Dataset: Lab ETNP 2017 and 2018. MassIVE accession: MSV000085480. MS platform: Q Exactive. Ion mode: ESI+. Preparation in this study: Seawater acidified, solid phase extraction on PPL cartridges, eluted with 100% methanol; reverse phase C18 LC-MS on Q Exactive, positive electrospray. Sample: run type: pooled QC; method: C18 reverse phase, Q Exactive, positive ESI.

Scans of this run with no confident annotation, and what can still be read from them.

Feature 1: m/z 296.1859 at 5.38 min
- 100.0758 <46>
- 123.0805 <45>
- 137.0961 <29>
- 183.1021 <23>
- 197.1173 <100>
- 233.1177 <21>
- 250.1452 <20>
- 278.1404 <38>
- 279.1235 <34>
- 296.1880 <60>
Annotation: Losses from the precursor: C2H6O to 250.1452. Small ions: 137.0961 C9H13O+, 123.0805 C8H11O+, 100.0758 C5H10NO+. Tentative formulas, best first: C16H26NO4+ 0.80. Top candidate: [M+H]+ of C16H25NO4. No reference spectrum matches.

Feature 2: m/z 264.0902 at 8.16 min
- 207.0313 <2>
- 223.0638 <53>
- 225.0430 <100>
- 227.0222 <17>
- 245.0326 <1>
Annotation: Likely siloxane background ion. (p = 0.95)

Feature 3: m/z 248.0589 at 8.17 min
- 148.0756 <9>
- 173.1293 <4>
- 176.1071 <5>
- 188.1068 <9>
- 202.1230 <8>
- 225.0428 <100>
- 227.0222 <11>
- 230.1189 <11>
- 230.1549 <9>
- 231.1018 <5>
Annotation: Likely siloxane background ion. (p = 0.95)

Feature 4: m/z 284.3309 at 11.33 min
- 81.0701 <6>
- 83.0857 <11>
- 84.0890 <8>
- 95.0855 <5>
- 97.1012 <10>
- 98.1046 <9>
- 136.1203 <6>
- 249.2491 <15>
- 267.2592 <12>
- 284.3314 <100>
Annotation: Small ions: 83.0857 C6H11+, 81.0701 C6H9+. Formula: undetermined. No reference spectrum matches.

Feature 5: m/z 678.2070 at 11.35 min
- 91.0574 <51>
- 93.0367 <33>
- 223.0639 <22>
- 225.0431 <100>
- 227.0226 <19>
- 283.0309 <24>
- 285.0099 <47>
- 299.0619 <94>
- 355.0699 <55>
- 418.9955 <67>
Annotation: Likely siloxane background ion. (p = 0.95)

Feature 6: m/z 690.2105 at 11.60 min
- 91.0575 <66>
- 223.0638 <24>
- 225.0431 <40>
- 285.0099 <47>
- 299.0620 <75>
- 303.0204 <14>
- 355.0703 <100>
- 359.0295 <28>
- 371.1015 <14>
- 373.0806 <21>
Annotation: Likely siloxane background ion. (p = 0.95)

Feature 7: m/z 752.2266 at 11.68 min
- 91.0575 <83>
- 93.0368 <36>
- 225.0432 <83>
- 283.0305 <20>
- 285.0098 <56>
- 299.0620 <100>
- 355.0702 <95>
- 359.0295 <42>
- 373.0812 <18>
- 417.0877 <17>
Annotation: Likely siloxane background ion. (p = 0.95)

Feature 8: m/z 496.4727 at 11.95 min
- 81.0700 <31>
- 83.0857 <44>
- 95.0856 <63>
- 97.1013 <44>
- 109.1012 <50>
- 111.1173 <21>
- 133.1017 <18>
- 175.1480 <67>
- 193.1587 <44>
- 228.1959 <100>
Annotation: Small ions: 109.1012 C8H13+, 97.1013 C7H13+, 95.0856 C7H11+, 83.0857 C6H11+, 81.0700 C6H9+. Tentative formulas, best first: C31H62NO3+ 0.85. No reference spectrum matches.

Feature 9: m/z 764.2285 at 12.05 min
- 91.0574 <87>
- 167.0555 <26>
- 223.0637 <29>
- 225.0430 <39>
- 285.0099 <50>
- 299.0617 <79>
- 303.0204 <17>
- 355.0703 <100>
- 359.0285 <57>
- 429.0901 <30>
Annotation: Likely siloxane background ion. (p = 0.95)

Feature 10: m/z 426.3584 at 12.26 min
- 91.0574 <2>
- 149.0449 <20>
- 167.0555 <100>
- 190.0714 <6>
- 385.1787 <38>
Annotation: Likely siloxane background ion. (p = 0.95)
